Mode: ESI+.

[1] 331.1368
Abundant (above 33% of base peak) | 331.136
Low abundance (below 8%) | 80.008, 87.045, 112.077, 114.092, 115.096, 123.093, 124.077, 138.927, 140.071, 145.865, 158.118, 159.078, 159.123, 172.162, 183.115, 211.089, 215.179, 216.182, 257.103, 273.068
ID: Ion formula C13H24NaO8+; adduct and structure open. This ion alone may not settle the call. tR 1.8 min.

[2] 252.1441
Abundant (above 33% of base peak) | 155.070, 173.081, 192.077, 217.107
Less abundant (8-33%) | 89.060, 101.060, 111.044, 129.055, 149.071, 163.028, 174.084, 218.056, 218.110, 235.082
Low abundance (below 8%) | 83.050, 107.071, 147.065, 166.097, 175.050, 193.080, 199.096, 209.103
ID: Precursor loses H2O + NH3 to 217.107. Fragment formulas: 217.107 C10H17O5+, 173.081 C8H13O4+, 129.055 C6H9O3+, 111.044 C6H7O2+, 101.060 C5H9O2+, 89.060 C4H9O2+. Tentatively 6-[2-(2-hydroxyethoxy)ethoxy]-6-oxohexanoic acid, O=C(O)CCCCC(=O)OCCOCCO or a related isomer (C10H18O6, [M+NH4]+). Estimated probability 0.52. tR 1.9 min.
Structure candidates for C10H18O6 [M+NH4]+, most likely first: 6-[2-(2-hydroxyethoxy)ethoxy]-6-oxohexanoic acid, O=C(O)CCCCC(=O)OCCOCCO (0.41); bis(2-hydroxyethyl) hexanedioate, O=C(CCCCC(=O)OCCO)OCCO (0.22); bis(2-hydroxyethyl) 3-methylpentanedioate, CC(CC(=O)OCCO)CC(=O)OCCO (0.04); not listed (0.33)

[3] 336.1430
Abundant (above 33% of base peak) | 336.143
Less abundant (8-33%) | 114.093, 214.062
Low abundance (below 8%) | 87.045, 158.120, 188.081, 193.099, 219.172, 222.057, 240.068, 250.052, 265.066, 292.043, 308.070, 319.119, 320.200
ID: Ion formula probably C16H19N5NaO2+. A better scan would help confirm this. Estimated probability 0.71. tR 1.9 min.

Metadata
Source: Homo sapiens
Instrument: Q Exactive
Preparation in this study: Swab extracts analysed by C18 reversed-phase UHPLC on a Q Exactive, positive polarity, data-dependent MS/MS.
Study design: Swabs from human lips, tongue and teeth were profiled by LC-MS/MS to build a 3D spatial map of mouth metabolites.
Material: mouth swab
Method: C18 RP-UHPLC, Q Exactive, positive mode
Title: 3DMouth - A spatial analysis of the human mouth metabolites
